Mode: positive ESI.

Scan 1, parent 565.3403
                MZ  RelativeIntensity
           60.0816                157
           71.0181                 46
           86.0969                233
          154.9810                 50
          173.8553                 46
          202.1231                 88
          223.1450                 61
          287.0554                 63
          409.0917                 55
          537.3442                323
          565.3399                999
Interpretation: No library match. No confident formula. Mass differences fit CO to 537.3442. Low-mass fragments fit 86.0969 C5H12N+, 60.0816 C3H10N+. Observed at 329 s.

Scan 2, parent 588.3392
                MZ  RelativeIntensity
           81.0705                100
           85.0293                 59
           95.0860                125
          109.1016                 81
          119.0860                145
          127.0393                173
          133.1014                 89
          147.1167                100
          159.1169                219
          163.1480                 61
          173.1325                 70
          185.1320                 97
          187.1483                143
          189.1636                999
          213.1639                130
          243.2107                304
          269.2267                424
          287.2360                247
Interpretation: [M+NH4]+ of C29H46O11; probably C=C1C(OC2OC(CO)C(O)C(O)C2O)CC2C(C)(C)C(O)CCC2(C)C1CCC(C)=CCOC(=O)CC(=O)O or a near isomer. Likely class: Prenol lipids. Observed at 356 s.
Peaks: 287.2360 C20H31O+; 269.2267 C20H29+; 243.2107 C18H27+; 213.1639 C16H21+; 189.1636 C14H21+; 187.1483 C14H19+; 185.1320 C14H17+; 173.1325 C13H17+; 163.1480 C12H19+; 159.1169 C12H15+; 147.1167 C11H15+; 133.1014 C10H13+; 127.0393 C6H7O3+; 119.0860 C9H11+; 109.1016 C8H13+; 95.0860 C7H11+; 85.0293 C4H5O2+; 81.0705 C6H9+
Candidates for C29H46O11 [M+NH4]+, with the chance of each: C=C1C(OC2OC(CO)C(O)C(O)C2O)CC2C(C)(C)C(O)CCC2(C)C1CCC(C)=CCOC(=O)CC(=O)O: 0.13; C=C1C(OC2OC(COC(=O)CC(=O)O)C(O)C(O)C2O)CC2C(C)(C)C(O)CCC2(C)C1CCC(C)=CCO: 0.04; other: 0.83

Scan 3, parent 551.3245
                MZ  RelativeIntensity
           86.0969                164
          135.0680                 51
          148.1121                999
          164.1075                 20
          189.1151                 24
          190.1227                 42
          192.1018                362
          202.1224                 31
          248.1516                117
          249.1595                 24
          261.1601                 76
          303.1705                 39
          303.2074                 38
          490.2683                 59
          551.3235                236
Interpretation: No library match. No confident formula. Low-mass fragments fit 148.1121 C10H14N+, 86.0969 C5H12N+. Observed at 339 s.

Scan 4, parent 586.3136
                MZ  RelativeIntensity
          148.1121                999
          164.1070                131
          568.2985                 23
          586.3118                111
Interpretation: Best ion formula, uncertain: C32H40N7O4+. Observed at 306 s.
Peaks: 586.3118 precursor; 164.1070 C10H14NO+; 148.1121 C10H14N+

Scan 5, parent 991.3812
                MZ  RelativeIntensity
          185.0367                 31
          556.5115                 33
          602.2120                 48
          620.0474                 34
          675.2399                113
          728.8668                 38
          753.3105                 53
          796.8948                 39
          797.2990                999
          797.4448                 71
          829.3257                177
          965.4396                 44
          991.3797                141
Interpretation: C47H60N4NaO18+; most likely C47H60N4O18 as [M+Na]+. No structure assigned. Likely class: Tetrapyrroles and derivatives. Another ion of the same compound would help confirm this. Observed at 301 s.

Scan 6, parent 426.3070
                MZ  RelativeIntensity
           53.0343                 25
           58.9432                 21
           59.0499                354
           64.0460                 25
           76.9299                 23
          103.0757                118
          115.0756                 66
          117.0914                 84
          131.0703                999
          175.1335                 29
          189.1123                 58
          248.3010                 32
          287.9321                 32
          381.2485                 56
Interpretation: Best ion formula, uncertain: C20H44NO8+. Observed at 349 s.
Peaks: 381.2485 C18H37O8+ loss of C2H7N; 189.1123 C9H17O4+; 131.0703 C6H11O3+; 117.0914 C6H13O2+; 115.0756 C6H11O2+; 103.0757 C5H11O2+; 59.0499 C3H7O+

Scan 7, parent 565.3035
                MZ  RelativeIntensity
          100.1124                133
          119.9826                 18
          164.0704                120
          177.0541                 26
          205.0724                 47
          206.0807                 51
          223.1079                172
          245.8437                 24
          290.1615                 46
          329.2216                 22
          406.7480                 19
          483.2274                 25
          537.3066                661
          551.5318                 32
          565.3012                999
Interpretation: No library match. No confident formula. Mass differences fit CO to 537.3066. Low-mass fragments fit 100.1124 C6H14N+. Observed at 318 s.

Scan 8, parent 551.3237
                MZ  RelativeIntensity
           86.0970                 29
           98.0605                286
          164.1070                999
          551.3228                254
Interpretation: Best ion formula, uncertain: C31H43N4O5+. Likely class: Carboxylic acids and derivatives. Observed at 309 s.
Peaks: 551.3228 precursor; 164.1070 C10H14NO+; 98.0605 C5H8NO+

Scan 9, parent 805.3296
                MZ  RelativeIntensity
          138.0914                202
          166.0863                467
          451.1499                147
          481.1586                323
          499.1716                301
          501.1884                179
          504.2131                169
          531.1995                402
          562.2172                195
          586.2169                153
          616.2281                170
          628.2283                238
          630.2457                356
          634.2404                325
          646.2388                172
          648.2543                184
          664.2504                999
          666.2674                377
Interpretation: C41H49N4O13+; most likely C41H48N4O13 as [M+H]+. No structure assigned. Likely class: Tetrapyrroles and derivatives. A better scan would help confirm this. Observed at 311 s.
Peaks: 664.2504 C34H38N3O11+ loss of C7H11NO2; 648.2543 C34H38N3O10+ loss of C7H11NO3; 646.2388 C34H36N3O10+ loss of C7H13NO3; 628.2283 C34H34N3O9+ loss of C7H15NO4; 616.2281 C33H34N3O9+ loss of C8H15NO4; 586.2169 C32H32N3O8+; 562.2172 C30H32N3O8+; 504.2131 C28H30N3O6+; 499.1716 C25H27N2O9+; 451.1499 C24H23N2O7+; 166.0863 C9H12NO2+; 138.0914 C8H12NO+

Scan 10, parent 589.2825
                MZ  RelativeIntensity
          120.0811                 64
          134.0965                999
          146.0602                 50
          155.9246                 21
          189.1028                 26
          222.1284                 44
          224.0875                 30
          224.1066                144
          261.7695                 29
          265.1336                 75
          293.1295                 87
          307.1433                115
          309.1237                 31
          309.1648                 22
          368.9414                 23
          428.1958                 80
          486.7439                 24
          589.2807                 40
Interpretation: Best ion formula, uncertain: C26H46NaO13+. Another ion of the same compound would help confirm this. Much of the strong signal is not assigned to this ion. Observed at 345 s.

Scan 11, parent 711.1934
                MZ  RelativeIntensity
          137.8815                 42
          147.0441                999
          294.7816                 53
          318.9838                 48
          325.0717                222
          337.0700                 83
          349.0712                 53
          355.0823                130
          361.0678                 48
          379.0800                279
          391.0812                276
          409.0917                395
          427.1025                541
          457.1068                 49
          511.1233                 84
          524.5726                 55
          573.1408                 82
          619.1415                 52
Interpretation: C35H35O16+; most likely C35H34O16 as [M+H]+. No structure assigned. Likely class: Flavonoids. A better scan would help confirm this. Observed at 305 s.
Peaks: 573.1408 C31H25O11+ loss of C4H10O5; 511.1233 C26H23O11+; 427.1025 C22H19O9+; 409.0917 C22H17O8+; 391.0812 C22H15O7+; 379.0800 C21H15O7+; 355.0823 C19H15O7+; 349.0712 C20H13O6+; 337.0700 C19H13O6+; 325.0717 C18H13O6+; 147.0441 C9H7O2+

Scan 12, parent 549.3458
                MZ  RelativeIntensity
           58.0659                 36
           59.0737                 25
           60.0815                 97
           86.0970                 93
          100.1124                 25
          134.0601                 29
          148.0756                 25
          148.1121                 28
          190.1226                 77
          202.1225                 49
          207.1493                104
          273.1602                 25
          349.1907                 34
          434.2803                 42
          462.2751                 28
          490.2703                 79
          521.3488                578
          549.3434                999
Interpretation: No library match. No confident formula. Mass differences fit CO to 521.3488, C3H9N to 490.2703. Low-mass fragments fit 86.0970 C5H12N+, 60.0815 C3H10N+, 58.0659 C3H8N+. Observed at 334 s.

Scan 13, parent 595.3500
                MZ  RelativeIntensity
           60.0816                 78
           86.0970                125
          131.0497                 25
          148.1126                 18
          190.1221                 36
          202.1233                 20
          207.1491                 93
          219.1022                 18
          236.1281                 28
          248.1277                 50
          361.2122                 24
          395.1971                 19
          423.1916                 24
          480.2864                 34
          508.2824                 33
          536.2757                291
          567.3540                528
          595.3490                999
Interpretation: Best ion formula, uncertain: C33H47N4O6+. Observed at 307 s.
Peaks: 595.3490 precursor; 567.3540 C32H47N4O5+ loss of CO; 536.2757 C30H38N3O6+ loss of C3H9N; 508.2824 C29H38N3O5+ loss of C4H9NO; 480.2864 C28H38N3O4+ loss of C5H9NO2; 423.1916 C24H27N2O5+ loss of C9H20N2O; 361.2122 C20H29N2O4+; 248.1277 C14H18NO3+; 236.1281 C13H18NO3+; 207.1491 C12H19N2O+; 190.1221 C12H16NO+; 131.0497 C9H7O+; 86.0970 C5H12N+; 60.0816 C3H10N+

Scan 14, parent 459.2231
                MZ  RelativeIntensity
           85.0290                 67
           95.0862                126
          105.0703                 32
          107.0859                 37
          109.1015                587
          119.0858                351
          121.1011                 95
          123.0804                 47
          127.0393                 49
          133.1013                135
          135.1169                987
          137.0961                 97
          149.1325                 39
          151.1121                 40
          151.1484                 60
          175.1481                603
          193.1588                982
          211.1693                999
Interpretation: [M+H]+ of C22H34O10; a weak lead is CC1=CC(=O)CC(C)(C)C1CCC(C)OC1OC(COC(=O)CC(=O)O)C(O)C(O)C1O or something close to it. Likely class: Fatty Acyls. Observed at 307 s.
Peaks: 211.1693 C13H23O2+; 193.1588 C13H21O+; 175.1481 C13H19+; 151.1484 C11H19+; 137.0961 C9H13O+; 135.1169 C10H15+; 133.1013 C10H13+; 127.0393 C6H7O3+; 123.0804 C8H11O+; 121.1011 C9H13+; 119.0858 C9H11+; 109.1015 C8H13+; 95.0862 C7H11+; 85.0290 C4H5O2+
Candidates for C22H34O10 [M+H]+, with the chance of each: CC1=CC(=O)CC(C)(C)C1CCC(C)OC1OC(COC(=O)CC(=O)O)C(O)C(O)C1O: 0.70; other: 0.30

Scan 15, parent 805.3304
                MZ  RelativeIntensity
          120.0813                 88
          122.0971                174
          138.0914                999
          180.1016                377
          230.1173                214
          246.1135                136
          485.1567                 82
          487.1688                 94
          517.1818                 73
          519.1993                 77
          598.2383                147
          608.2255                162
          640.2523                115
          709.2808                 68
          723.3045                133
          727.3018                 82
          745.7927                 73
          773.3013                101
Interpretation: Best ion formula, uncertain: C41H49N4O13+. A better scan would help confirm this. Observed at 334 s.
Peaks: 773.3013 C40H45N4O12+ loss of CH4O; 727.3018 C39H43N4O10+ loss of C2H6O3; 598.2383 C30H36N3O10+; 517.1818 C25H29N2O10+; 485.1567 C24H25N2O9+; 246.1135 C14H16NO3+; 230.1173 C14H16NO2+; 180.1016 C10H14NO2+; 138.0914 C8H12NO+; 122.0971 C8H12N+; 120.0813 C8H10N+
Candidates for C41H48N4O13 [M+H]+, with the chance of each: Ep-PxB-5, C=CC1=C(C)C(=Cc2[nH]c(C3c4[nH]c(Cc5[nH]c(C=O)c(C)c5CCOC5OC(CO)C(O)C(O)C5O)c(C)c4C(=O)C3C(=O)OC)c(CCC(=O)O)c2C)NC1=O: 0.36; other: 0.64

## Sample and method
Sample origin: Aglaonema commutatum
Instrument: Orbitrap Fusion
Study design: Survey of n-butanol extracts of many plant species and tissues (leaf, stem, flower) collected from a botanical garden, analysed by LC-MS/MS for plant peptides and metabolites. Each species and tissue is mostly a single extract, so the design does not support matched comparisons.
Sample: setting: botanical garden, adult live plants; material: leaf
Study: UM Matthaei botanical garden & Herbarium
